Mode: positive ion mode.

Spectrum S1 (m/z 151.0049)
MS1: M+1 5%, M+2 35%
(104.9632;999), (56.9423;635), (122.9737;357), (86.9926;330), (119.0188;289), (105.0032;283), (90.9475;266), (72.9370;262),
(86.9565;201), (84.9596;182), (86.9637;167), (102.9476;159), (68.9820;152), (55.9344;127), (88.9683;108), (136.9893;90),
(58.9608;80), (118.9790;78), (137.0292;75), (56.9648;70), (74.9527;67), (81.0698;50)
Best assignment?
Likely inorganic or metal-containing ion. Retention 7.9 min. CE 60.

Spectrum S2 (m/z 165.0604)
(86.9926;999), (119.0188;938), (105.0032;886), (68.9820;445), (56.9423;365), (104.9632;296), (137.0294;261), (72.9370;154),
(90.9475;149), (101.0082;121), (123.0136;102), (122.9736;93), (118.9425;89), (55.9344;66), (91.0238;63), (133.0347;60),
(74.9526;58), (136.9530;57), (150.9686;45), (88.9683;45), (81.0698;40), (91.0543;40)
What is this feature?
Reads as magnesium adduct ion (MgC4H13O5+). The spectrum may be mixed. Retention 8.0 min. CE 60.

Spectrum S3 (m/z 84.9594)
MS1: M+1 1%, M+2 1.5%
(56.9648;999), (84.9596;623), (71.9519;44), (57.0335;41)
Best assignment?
Likely inorganic or metal-containing ion. Retention 8.0 min. CE 60.

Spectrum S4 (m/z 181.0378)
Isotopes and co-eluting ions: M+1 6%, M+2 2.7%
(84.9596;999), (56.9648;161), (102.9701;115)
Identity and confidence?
Likely inorganic or metal-containing ion. Retention 8.0 min. CE 60.

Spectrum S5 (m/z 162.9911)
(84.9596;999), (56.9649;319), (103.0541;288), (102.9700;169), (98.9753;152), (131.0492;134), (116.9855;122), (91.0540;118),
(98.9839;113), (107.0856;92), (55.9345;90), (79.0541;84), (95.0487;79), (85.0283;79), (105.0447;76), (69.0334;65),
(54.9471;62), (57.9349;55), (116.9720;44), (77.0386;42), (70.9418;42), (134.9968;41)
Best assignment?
Likely inorganic or metal-containing ion. A better scan would help confirm this. The spectrum may be mixed. Retention 8.0 min. CE 60.

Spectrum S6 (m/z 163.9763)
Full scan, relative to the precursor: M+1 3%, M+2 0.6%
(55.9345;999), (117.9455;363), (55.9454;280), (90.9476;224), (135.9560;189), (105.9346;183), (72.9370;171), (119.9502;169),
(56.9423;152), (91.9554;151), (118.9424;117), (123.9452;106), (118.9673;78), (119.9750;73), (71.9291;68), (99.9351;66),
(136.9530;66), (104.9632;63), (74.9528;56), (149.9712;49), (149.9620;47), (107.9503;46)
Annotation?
Likely inorganic or metal-containing ion. Retention 8.0 min. CE 60.

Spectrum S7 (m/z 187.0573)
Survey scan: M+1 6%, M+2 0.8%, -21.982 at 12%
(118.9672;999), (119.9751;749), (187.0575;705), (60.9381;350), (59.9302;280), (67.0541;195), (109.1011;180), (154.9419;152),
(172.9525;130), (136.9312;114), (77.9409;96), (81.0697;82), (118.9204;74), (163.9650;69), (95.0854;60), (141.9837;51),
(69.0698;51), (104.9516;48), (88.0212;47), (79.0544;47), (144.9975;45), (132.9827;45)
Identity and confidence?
Likely inorganic or metal-containing ion. Retention 8.0 min. CE 60.

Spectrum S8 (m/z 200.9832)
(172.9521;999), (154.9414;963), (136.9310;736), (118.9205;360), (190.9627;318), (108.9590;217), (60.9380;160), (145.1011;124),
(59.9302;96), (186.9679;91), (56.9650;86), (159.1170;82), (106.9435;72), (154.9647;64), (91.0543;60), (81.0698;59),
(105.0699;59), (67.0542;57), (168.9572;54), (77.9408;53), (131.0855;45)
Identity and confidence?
Likely inorganic or metal-containing ion. The spectrum may be mixed. Retention 8.0 min. CE 60.

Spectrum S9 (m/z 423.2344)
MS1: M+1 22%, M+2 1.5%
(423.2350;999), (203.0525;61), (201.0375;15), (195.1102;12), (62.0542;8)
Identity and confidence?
Tentative composition C21H36NaO7+. Retention 8.0 min. CE 60.
Peak assignments: 201.0375 = C6H10NaO6+; 203.0525 = C6H12NaO6+; 423.2350 = C21H36NaO7+ precursor
Structure candidates for C21H36O7 [M+Na]+, most likely first: 0.06 Atractyloside C, C=C1CC(O)CC2(C)CCC(C(C)(C)OC3OC(CO)C(O)C(O)C3O)CC12; 0.04 CC1=CC2C(CC1)C(C)(O)CCC2C(C)(C)OC1OC(CO)C(O)C(O)C1O; 0.90 not listed

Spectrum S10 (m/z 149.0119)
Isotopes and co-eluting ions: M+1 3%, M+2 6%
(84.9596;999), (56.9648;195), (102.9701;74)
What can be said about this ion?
Reads as calcium adduct ion (CaC3H9O4+). Retention 8.0 min. CE 60.

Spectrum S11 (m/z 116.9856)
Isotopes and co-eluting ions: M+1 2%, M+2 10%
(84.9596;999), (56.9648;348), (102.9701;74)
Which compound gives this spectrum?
Likely inorganic or metal-containing ion. Retention 8.0 min. CE 60.

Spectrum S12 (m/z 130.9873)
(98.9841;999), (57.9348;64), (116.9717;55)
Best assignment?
Likely inorganic or metal-containing ion. The spectrum may be mixed. Retention 8.0 min. CE 60.

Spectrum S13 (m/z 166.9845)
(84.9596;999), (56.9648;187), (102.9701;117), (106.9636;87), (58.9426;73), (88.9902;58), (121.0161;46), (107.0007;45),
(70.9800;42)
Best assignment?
Likely inorganic or metal-containing ion. The spectrum may be mixed. Retention 8.0 min. CE 60.

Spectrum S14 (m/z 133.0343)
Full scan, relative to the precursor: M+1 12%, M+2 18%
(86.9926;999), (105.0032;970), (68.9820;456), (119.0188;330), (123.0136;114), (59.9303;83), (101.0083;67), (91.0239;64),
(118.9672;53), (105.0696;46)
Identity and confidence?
Reads as magnesium adduct ion (MgC3H9O4+). Retention 8.0 min. CE 60.

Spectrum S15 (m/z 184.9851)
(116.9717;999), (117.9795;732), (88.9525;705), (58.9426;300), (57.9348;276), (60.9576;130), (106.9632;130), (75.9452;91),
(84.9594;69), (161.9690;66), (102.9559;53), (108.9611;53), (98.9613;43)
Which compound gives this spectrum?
Likely inorganic or metal-containing ion. The spectrum may be mixed. Retention 8.0 min. CE 60.

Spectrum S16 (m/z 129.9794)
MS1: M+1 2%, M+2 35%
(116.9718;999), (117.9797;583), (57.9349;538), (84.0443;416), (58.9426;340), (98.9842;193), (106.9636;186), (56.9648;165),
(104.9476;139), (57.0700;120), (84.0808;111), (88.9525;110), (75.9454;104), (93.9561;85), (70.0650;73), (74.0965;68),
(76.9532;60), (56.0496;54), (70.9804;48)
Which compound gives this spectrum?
Likely inorganic or metal-containing ion. Retention 8.0 min. CE 60.

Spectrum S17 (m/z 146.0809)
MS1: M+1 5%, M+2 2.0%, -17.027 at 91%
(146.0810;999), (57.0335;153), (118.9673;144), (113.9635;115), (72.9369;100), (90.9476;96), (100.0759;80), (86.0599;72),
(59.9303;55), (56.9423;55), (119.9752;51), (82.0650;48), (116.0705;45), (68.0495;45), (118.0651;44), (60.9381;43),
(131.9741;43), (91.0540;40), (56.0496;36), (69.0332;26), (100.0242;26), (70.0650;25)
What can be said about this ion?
Composition C6H12NO3+; not identified further. Retention 8.0 min. CE 60.

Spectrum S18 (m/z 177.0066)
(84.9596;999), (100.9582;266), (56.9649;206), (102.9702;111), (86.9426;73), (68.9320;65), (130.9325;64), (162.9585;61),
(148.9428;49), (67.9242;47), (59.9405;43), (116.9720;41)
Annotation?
Likely inorganic or metal-containing ion. The spectrum may be mixed. Retention 8.0 min. CE 60.

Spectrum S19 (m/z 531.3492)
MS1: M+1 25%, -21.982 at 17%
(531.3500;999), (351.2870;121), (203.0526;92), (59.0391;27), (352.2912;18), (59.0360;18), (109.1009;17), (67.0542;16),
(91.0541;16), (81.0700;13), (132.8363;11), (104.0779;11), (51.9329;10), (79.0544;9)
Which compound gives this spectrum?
Mass differences fit C6H12O6 to 351.2870. Tentative formulas, best first: C26H52NaO9+ (63% of fragment height). The first would be C26H52O9 as [M+Na]+. Under C26H52NaO9+: fragment formulas: 351.2870 C20H40NaO3+, 203.0526 C6H12NaO6+, 109.1009 C8H13+, 91.0541 C7H7+, 81.0700 C6H9+, 79.0544 C6H7+, 67.0542 C5H7+. Retention 8.0 min. CE 60.

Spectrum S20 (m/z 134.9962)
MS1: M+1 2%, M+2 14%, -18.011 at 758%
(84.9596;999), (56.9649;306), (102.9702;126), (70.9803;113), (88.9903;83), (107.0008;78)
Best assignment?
Reads as calcium adduct ion (CaC2H7O4+). Retention 8.0 min. CE 60.

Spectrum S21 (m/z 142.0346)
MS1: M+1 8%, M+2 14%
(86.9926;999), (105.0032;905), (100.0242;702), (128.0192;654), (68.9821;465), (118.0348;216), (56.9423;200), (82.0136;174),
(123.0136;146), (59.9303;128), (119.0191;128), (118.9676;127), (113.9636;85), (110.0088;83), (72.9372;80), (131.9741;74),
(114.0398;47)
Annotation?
Mass differences fit C2H2O to 100.0242, C2H4O2 to 82.0136. Retention 8.0 min. CE 60.

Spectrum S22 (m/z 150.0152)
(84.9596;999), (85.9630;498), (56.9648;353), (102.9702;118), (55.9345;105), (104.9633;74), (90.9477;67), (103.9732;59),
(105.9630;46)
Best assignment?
Likely inorganic or metal-containing ion. The spectrum may be mixed. Retention 8.0 min. CE 60.

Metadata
Mass spectrometer: Thermo Q Exactive Orbitrap
Sample: method: positive mode; run type: pooled QC; chromatography: Reversed phase; ACQUITY UPLC BEH C18 (100 x 2.1mm,1.7um); material: Plant
Dataset: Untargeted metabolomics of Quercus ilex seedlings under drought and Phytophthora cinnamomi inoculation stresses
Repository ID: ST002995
